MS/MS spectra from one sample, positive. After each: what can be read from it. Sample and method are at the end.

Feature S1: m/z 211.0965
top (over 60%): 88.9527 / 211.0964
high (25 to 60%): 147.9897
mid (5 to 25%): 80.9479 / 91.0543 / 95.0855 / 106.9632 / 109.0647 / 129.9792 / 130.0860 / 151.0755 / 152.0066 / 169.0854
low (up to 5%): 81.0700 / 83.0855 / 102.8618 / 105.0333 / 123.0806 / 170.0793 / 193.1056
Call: Best ion formula, uncertain: C11H15O4+. RT = 468 s

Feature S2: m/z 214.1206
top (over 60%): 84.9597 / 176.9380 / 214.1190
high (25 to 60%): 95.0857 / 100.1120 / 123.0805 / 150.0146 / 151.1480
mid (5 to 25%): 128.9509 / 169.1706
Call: Ion formula C12H17NNaO+; adduct and structure open. Another ion of the same compound would help confirm this. RT = 469 s

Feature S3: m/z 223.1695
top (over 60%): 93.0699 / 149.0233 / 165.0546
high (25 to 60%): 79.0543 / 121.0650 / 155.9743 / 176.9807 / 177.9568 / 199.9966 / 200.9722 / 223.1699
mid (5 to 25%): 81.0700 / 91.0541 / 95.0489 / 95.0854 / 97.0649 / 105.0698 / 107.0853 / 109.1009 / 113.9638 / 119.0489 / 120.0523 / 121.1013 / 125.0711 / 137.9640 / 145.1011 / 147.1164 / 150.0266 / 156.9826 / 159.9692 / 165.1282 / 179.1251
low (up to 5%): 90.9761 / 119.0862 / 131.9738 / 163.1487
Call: Best ion formula, uncertain: C14H23O2+. The call may need more than this one scan. Much of the strong signal is not assigned to this ion. RT = 470 s

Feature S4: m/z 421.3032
top (over 60%): 194.1152 [C9H17NNaO2+] / 250.1776 [C13H25NNaO2+ loss of C9H17NO2] / 421.3018 [C22H42N2NaO4+ (precursor)]
mid (5 to 25%): 90.9769 / 251.1813 / 322.1203
low (up to 5%): 82.9455 / 129.9266 / 279.8880 / 417.7957
Call: Best ion formula, uncertain: C22H42N2NaO4+. Confidence 0.61. RT = 480 s

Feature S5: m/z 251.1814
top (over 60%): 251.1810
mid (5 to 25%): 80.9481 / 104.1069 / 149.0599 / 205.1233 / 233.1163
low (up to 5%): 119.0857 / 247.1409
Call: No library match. No formula scored well. By mass alone: 119.0857 C9H11+. RT = 480 s

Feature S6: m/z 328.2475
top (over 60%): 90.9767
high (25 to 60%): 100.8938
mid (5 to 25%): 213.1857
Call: Best ion formula, uncertain: C18H34NO4+. Much of the strong signal is not assigned to this ion. RT = 482 s

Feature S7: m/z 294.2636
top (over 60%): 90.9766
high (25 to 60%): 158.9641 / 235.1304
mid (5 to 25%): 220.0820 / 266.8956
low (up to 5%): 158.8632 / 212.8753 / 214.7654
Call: Ion formula C15H36NO4+; adduct and structure open. A better scan would help confirm this. Much of the strong signal is not assigned to this ion. RT = 483 s

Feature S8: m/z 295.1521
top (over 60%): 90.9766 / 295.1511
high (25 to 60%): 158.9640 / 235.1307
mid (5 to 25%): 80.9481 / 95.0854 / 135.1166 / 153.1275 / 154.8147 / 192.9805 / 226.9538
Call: Likely inorganic or metal-containing ion. Confidence 0.80. RT = 485 s

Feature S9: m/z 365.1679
top (over 60%): 365.1700 [C14H31NaO7P+ (precursor)]
high (25 to 60%): 146.9823 [C2H5NaO4P+] / 265.0808 [C8H19NaO6P+ loss of C6H12O] / 343.1114
mid (5 to 25%): 172.7918 / 247.0710 [C8H17NaO5P+ loss of C6H14O2] / 297.0309
low (up to 5%): 332.6995
Call: Best ion formula, uncertain: C14H31NaO7P+. A better scan would help confirm this. Confidence 0.70. RT = 489 s

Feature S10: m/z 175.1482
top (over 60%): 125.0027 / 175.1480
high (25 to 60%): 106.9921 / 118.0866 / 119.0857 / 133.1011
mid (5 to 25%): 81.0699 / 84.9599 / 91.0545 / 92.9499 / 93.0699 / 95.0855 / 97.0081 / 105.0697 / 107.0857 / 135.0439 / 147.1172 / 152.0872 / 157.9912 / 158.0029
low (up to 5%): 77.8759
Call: Ion formula C13H19+; adduct and structure open. RT = 489 s

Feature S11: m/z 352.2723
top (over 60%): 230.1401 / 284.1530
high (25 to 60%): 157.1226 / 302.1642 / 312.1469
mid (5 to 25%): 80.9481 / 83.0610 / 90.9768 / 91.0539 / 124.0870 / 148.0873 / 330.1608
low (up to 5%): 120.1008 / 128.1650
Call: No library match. No formula scored well. By mass alone: 91.0539 C7H7+, 83.0610 C4H7N2+. RT = 489 s

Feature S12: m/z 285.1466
top (over 60%): 157.0651 [C11H9O+ loss of C5H13NaO2]
high (25 to 60%): 225.1279 [C16H17O+ loss of H5NaO2]
mid (5 to 25%): 80.9479 / 99.0443 [C5H7O2+ loss of C11H15NaO] / 109.0647 [C7H9O+ loss of C9H13NaO2] / 129.0697 [C10H9+ loss of C6H13NaO3] / 143.0856 [C11H11+ loss of C5H11NaO3] / 155.0852 [C12H11+ loss of C4H11NaO3] / 157.1014 [C12H13+ loss of C4H9NaO3] / 158.0690 / 167.0854 [C13H11+ loss of C3H11NaO3] / 169.1012 [C13H13+ loss of C3H9NaO3] / 183.0809 [C13H11O+ loss of C3H11NaO2] / 185.0963 [C13H13O+ loss of C3H9NaO2] / 197.1319 [C15H17+ loss of CH5NaO3] / 207.1166 [C16H15+ loss of H7NaO3] / 221.1334 / 239.1431 / 251.2004 / 267.1384 / 285.1470 [C16H22NaO3+ (precursor)]
low (up to 5%): 90.9766 / 128.8402 / 154.0432
Call: Likely formula C16H22O3 ([M+Na]+, ion C16H22NaO3+). Another ion of the same compound would help confirm this. Confidence 0.77. RT = 492 s

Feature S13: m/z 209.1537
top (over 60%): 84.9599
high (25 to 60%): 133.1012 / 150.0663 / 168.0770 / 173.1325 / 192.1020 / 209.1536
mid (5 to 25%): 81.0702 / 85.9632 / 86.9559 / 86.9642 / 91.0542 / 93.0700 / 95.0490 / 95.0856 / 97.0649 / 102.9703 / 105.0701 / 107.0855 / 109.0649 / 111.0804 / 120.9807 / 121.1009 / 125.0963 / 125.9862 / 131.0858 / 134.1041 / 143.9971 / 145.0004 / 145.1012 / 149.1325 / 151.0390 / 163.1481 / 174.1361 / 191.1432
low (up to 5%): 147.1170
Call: Ion formula C13H21O2+; adduct and structure open. Possibly formed in the source. RT = 493 s

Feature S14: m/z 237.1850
top (over 60%): 237.1851 [C15H25O2+ (precursor)]
high (25 to 60%): 213.9226
mid (5 to 25%): 81.0703 [C6H9+ loss of C9H16O2] / 83.0493 [C5H7O+ loss of C10H18O] / 93.0697 [C7H9+ loss of C8H16O2] / 95.0853 [C7H11+ loss of C8H14O2] / 97.0650 [C6H9O+ loss of C9H16O] / 99.0810 [C6H11O+ loss of C9H14O] / 104.8534 / 105.0700 [C8H9+ loss of C7H16O2] / 107.0856 [C8H11+ loss of C7H14O2] / 107.9667 / 109.1014 [C8H13+ loss of C7H12O2] / 119.0861 [C9H11+ loss of C6H14O2] / 121.1013 [C9H13+ loss of C6H12O2] / 123.0807 [C8H11O+ loss of C7H14O] / 125.0965 [C8H13O+ loss of C7H12O] / 138.9413 / 140.1637 / 145.1013 / 149.0597 / 159.1163 [C12H15+ loss of C3H10O2] / 161.1326 [C12H17+ loss of C3H8O2] / 219.1024
Call: Ion formula C15H25O2+; adduct and structure open. Confidence 1.00. RT = 496 s

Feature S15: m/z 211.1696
top (over 60%): 88.9526 / 95.0856 [C7H11+ loss of C6H12O2]
high (25 to 60%): 80.9481 / 81.0702 [C6H9+ loss of C7H14O2] / 83.0856 [C6H11+ loss of C7H12O2] / 97.1012 [C7H13+ loss of C6H10O2] / 109.1013 [C8H13+ loss of C5H10O2] / 119.0857 / 147.9897 / 149.1328 [C11H17+ loss of C2H6O2] / 175.1483 [C13H19+ loss of 2 H2O] / 193.1585 [C13H21O+ loss of H2O]
mid (5 to 25%): 91.0543 [C7H7+ loss of C6H16O2] / 93.0701 [C7H9+ loss of C6H14O2] / 96.0888 / 97.0649 [C6H9O+ loss of C7H14O] / 105.0699 [C8H9+ loss of C5H14O2] / 106.9632 / 107.0856 [C8H11+ loss of C5H12O2] / 111.0802 [C7H11O+ loss of C6H12O] / 121.1006 [C9H13+ loss of C4H10O2] / 124.9737 / 129.9790 / 130.0866 / 133.1019 [C10H13+ loss of C3H10O2] / 135.1163 [C10H15+ loss of C3H8O2] / 137.0959 [C9H13O+ loss of C4H10O] / 141.1391 / 147.1168 [C11H15+ loss of C2H8O2] / 151.1479 [C11H19+ loss of C2H4O2] / 152.0062 / 166.1593 / 167.1548 / 193.1054 / 194.1630 / 211.1689 [C13H23O2+ (precursor)]
Call: Ion formula C13H23O2+; adduct and structure open. Confidence 1.00. RT = 498 s

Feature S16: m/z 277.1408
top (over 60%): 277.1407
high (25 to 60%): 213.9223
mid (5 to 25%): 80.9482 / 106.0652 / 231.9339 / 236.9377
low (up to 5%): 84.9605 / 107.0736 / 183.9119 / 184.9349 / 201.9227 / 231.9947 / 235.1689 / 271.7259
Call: Ion formula C14H22NaO4+; adduct and structure open. Another ion of the same compound would help confirm this. RT = 508 s

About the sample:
Mass spectrometer: Q Exactive
Sample: method: positive mode; run type: blank
Study: Marine DOM Hawaii K-Bay Survey
